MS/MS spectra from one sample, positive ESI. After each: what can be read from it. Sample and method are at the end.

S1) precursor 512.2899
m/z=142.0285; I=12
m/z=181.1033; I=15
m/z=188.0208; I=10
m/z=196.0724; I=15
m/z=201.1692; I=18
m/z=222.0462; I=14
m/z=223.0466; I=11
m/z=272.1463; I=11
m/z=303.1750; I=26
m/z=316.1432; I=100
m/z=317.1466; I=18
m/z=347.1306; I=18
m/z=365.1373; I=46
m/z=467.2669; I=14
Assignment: Mass differences fit CH3NO to 467.2669. Retention time: 4.7 min.

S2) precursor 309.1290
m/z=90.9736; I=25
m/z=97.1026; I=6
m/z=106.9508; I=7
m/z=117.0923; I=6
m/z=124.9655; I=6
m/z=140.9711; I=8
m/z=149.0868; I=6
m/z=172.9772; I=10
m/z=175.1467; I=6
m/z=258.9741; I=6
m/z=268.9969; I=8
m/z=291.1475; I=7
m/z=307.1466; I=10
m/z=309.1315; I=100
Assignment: Small ions: 117.0923 C6H13O2+, 97.1026 C7H13+. Retention time: 10.5 min.

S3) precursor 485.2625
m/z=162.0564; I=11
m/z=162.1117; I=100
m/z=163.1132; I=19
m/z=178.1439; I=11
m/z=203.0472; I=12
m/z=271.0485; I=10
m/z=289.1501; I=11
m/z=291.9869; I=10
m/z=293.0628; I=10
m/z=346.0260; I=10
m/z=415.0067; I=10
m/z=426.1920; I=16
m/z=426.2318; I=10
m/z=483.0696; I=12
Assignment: Ion formula probably C23H43NaO7P+. Another ion of the same compound would help confirm this. Much of the strong signal is not assigned to this ion. Retention time: 4.9 min.

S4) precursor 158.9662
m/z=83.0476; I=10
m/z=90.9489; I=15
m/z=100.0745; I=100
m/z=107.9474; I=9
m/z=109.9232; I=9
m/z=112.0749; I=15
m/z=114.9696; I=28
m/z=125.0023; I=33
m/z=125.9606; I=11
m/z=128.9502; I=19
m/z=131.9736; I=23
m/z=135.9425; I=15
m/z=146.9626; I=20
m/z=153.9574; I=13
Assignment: Unknown. Retention time: 0.5 min.

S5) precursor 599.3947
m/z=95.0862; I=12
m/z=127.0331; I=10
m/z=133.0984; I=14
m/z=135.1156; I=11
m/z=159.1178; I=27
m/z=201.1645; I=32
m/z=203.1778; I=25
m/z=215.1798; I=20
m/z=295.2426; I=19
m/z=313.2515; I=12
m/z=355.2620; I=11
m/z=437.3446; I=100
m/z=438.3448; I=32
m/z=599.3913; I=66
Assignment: Ion formula probably C36H55O7+. Retention time: 6.7 min.
Peak assignments: 599.3913 = C36H55O7+ precursor; 437.3446 = C30H45O2+; 355.2620 = C24H35O2+; 313.2515 = C22H33O+; 295.2426 = C22H31+; 215.1798 = C16H23+; 201.1645 = C15H21+; 159.1178 = C12H15+; 95.0862 = C7H11+

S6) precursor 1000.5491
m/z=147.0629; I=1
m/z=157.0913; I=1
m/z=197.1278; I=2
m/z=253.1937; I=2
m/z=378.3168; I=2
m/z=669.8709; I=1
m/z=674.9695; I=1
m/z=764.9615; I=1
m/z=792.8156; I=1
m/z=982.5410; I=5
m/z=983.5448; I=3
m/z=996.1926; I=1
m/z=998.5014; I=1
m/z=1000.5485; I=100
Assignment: Ion formula probably C50H82NO19+. Retention time: 3.4 min.

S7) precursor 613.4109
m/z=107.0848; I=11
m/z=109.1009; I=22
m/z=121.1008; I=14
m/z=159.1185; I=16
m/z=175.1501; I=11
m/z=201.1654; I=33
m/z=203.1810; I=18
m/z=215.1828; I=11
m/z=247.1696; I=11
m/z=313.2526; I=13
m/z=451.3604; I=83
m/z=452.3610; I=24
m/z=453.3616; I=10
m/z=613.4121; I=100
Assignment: Ion formula probably C37H57O7+. Another ion of the same compound would help confirm this. Retention time: 7.0 min.
Peak assignments: 613.4121 = C37H57O7+ precursor; 451.3604 = C31H47O2+; 313.2526 = C22H33O+; 247.1696 = C16H23O2+; 203.1810 = C15H23+; 201.1654 = C15H21+; 159.1185 = C12H15+; 121.1008 = C9H13+; 109.1009 = C8H13+; 107.0848 = C8H11+

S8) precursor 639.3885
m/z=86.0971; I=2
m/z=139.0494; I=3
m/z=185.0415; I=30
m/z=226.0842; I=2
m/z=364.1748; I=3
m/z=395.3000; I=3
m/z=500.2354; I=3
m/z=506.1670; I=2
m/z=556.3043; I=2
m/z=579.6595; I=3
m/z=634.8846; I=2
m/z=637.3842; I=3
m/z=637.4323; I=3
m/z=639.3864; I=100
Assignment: Ion formula probably C36H56NaO8+. Retention time: 6.7 min.
Peak assignments: 395.3000 = C20H43O7+; 185.0415 = C6H10NaO5+

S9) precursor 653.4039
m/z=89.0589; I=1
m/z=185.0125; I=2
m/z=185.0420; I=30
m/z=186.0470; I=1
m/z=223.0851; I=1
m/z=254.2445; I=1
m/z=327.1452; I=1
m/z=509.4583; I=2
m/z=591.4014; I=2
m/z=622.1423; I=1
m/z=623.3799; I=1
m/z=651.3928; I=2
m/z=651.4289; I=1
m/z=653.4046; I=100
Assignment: Ion formula probably C37H58NaO8+. Retention time: 7.0 min.
Peak assignments: 653.4046 = C37H58NaO8+ precursor; 591.4014 = C36H56NaO5+ (CH2O3 lost); 185.0420 = C6H10NaO5+
Chance of each structure for C37H58O8 [M+Na]+: Palustrisoic acid B, C=C(CCC(C)C1CCC2(C)C3=C(CC(O)C12C)C1(C)CCC(OC(=O)CC(C)(O)CC(=O)O)C(C)(C)C1CC3)C(C)C(=O)O 5%; C=C(CCC(C)C1CCC2(C)C3=C(CC(O)C12C)C1(C)CCC(OC(=O)CC(O)CC(=O)OC)C(C)(C)C1CC3)C(C)C(=O)O 5%; none of these 90%

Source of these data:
Source: Homo sapiens
MS platform: impact
Study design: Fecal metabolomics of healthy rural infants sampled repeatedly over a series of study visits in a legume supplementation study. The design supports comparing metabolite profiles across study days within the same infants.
Extract: ethanol-water (9:1)
Time: day 24
Clinical group: healthy
Method: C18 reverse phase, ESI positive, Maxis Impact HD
Material: feces
Dataset: Malawi Legume Study
MassIVE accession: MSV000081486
